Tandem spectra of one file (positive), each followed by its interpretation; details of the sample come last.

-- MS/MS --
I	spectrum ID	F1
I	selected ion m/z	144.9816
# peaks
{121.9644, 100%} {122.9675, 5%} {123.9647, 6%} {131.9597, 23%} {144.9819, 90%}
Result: Likely inorganic or metal-containing ion. It comes off at 13.0 min.

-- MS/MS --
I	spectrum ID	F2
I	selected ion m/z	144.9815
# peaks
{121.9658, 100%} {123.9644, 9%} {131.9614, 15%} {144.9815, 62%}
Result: Likely inorganic or metal-containing ion. It comes off at 13.0 min.

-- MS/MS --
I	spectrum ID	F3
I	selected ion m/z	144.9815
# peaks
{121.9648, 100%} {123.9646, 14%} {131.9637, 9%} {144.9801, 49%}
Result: Likely inorganic or metal-containing ion. It comes off at 13.0 min.

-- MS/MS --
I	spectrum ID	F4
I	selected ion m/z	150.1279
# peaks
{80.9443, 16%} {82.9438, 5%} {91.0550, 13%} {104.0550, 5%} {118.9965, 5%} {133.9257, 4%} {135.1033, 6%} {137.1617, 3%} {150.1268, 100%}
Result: Tentative composition C10H16N+. It comes off at 13.1 min.

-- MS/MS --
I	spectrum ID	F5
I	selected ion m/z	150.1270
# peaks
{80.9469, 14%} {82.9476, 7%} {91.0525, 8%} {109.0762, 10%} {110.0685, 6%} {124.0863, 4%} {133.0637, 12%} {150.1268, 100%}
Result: Tentative composition C10H16N+. A better scan would help confirm this. It comes off at 13.1 min.

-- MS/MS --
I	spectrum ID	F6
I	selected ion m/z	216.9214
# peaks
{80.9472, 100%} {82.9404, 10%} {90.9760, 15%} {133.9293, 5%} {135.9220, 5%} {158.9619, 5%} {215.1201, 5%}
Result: Probably not a sample metabolite as such: salt cluster ion, C2O2ClF3Na3+. It comes off at 13.2 min.

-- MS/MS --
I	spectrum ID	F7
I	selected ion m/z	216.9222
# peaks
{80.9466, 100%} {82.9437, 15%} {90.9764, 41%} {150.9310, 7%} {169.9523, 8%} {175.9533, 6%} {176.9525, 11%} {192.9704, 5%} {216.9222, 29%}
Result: Probably not a sample metabolite as such: salt cluster ion, C2O2ClF3Na3+. It comes off at 13.2 min.

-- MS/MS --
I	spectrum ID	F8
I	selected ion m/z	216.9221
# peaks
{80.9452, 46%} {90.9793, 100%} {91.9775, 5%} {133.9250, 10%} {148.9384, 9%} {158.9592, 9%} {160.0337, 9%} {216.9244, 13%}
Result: Probably not a sample metabolite as such: salt cluster ion, C2H2O4ClNa4+. It comes off at 13.2 min.

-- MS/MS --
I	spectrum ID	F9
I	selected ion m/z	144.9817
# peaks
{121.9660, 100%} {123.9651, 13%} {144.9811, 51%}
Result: Likely inorganic or metal-containing ion. It comes off at 13.5 min.

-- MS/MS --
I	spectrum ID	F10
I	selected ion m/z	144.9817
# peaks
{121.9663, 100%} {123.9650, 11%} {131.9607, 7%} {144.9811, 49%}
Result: Likely inorganic or metal-containing ion. It comes off at 13.5 min.

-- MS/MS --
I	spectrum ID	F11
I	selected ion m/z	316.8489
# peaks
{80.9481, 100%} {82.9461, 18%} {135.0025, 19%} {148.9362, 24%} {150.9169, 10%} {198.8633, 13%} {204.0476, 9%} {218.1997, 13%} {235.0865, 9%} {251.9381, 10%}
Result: Likely inorganic or metal-containing ion. A better scan would help confirm this. It comes off at 13.6 min.

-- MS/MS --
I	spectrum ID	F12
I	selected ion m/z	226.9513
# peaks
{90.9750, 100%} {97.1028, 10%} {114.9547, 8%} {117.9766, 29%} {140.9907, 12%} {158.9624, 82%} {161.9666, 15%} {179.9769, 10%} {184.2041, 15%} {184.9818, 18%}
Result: Likely inorganic or metal-containing ion. It comes off at 13.6 min.

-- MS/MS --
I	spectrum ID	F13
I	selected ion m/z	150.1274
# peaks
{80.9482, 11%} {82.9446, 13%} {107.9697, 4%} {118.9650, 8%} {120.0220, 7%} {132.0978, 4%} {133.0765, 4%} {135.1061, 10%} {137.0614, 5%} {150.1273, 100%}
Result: Ion formula C10H16N+; adduct and structure open. A better scan would help confirm this. It comes off at 13.7 min.

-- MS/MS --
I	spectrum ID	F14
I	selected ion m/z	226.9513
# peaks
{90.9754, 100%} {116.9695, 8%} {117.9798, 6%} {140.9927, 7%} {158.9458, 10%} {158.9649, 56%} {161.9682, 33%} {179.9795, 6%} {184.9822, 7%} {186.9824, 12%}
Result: Likely inorganic or metal-containing ion. It comes off at 13.7 min.

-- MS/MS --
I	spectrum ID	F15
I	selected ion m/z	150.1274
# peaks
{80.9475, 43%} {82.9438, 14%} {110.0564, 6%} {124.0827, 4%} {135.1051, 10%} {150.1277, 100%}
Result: Ion formula C10H16N+; adduct and structure open. It comes off at 13.7 min.

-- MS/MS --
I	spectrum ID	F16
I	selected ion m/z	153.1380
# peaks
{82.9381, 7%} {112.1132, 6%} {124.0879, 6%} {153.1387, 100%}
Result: Tentative composition C9H17N2+. A better scan would help confirm this. It comes off at 13.7 min.

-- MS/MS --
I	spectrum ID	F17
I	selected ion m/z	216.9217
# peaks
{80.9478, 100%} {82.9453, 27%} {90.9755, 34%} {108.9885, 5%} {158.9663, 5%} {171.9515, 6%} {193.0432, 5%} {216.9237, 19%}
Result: Probably not a sample metabolite as such: salt cluster ion, C2O2ClF3Na3+. It comes off at 13.8 min.

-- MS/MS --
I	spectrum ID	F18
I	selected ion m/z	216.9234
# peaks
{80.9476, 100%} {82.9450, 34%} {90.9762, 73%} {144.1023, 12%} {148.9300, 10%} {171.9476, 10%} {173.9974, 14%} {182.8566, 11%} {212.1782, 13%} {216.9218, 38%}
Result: Likely inorganic or metal-containing ion. It comes off at 13.8 min.

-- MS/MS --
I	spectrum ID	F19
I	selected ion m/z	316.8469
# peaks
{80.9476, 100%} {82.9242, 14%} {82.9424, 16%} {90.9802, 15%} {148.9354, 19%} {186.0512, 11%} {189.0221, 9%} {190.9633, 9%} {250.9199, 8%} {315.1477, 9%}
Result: Likely inorganic or metal-containing ion. A better scan would help confirm this. It comes off at 13.8 min.

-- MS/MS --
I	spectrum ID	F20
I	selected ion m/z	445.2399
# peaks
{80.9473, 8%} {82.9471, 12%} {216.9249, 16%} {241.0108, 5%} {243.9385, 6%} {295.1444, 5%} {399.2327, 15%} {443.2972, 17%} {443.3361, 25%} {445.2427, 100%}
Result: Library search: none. Formula: undetermined. Neutral losses: CH2O2 to 399.2327. It comes off at 13.8 min.

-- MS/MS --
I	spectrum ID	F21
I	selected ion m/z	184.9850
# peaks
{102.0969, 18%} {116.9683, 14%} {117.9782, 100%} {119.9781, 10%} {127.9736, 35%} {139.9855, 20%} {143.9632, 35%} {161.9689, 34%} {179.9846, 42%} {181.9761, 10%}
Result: Likely inorganic or metal-containing ion. It comes off at 13.9 min.

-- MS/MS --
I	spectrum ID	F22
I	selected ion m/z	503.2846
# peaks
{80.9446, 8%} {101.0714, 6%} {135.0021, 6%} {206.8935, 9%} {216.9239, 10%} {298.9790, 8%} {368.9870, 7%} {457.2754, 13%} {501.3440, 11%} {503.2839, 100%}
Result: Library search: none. Formula: undetermined. Neutral losses: CH2O2 to 457.2754. It comes off at 14.0 min.

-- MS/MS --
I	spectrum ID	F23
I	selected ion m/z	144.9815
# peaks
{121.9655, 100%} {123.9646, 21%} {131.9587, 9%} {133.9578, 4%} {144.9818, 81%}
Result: Likely inorganic or metal-containing ion. It comes off at 14.1 min.

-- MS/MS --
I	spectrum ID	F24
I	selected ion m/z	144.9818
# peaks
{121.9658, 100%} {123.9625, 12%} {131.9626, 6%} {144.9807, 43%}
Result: Likely inorganic or metal-containing ion. It comes off at 14.1 min.

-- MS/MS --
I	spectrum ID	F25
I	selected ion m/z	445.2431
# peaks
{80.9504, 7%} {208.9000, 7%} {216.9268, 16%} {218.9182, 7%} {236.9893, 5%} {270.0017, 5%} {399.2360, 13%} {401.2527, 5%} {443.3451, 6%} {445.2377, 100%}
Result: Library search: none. Formula: undetermined. Neutral losses: CO2 to 401.2527, CH2O2 to 399.2360. It comes off at 14.1 min.

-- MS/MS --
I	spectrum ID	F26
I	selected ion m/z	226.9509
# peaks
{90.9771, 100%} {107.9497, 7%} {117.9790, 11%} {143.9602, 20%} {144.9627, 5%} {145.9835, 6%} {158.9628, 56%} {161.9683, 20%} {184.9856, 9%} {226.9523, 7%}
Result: Likely inorganic or metal-containing ion. It comes off at 14.2 min.

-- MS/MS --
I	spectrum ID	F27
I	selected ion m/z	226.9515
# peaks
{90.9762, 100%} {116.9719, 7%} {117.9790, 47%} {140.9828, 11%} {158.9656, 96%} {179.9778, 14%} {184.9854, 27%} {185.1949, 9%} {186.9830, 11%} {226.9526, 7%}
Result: Likely inorganic or metal-containing ion. It comes off at 14.2 min.

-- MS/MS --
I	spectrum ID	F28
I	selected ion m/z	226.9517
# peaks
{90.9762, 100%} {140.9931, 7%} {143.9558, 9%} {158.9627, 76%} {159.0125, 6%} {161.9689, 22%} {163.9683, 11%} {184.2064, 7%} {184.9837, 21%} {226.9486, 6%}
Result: Likely inorganic or metal-containing ion. It comes off at 14.2 min.

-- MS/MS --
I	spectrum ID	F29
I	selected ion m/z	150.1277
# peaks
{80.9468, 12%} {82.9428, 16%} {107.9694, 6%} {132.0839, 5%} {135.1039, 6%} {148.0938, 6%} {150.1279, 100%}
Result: Tentative composition C10H16N+. It comes off at 14.2 min.

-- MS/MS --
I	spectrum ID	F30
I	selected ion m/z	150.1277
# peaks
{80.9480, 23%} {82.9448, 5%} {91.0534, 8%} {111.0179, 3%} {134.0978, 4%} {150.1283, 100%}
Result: Ion formula C10H16N+; adduct and structure open. It comes off at 14.2 min.

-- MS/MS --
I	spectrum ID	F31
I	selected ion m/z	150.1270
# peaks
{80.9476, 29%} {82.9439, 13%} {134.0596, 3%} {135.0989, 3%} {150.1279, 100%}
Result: Tentative composition C10H16N+. A better scan would help confirm this. It comes off at 14.2 min.

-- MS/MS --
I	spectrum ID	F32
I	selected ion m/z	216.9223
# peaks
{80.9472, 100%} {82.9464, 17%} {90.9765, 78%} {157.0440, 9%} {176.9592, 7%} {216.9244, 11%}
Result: Probably not a sample metabolite as such: salt cluster ion, C2O2ClF3Na3+. It comes off at 14.3 min.

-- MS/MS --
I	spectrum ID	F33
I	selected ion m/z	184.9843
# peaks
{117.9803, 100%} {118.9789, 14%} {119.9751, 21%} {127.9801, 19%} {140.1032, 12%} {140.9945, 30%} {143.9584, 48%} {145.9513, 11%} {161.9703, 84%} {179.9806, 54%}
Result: Likely inorganic or metal-containing ion. It comes off at 14.5 min.

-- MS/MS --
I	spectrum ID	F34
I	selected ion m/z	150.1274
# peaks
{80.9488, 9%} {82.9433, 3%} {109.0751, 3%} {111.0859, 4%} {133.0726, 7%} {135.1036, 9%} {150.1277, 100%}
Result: Ion formula C10H16N+; adduct and structure open. A better scan would help confirm this. It comes off at 14.6 min.

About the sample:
Organism or sample type: Mus musculus
MS platform: Bruker impact HD (Q-TOF)
Sample: time: embryonic day 17.5
Project: Maternal and fetal metabolites during MIA (mouse) Streptomycin/control E17.5
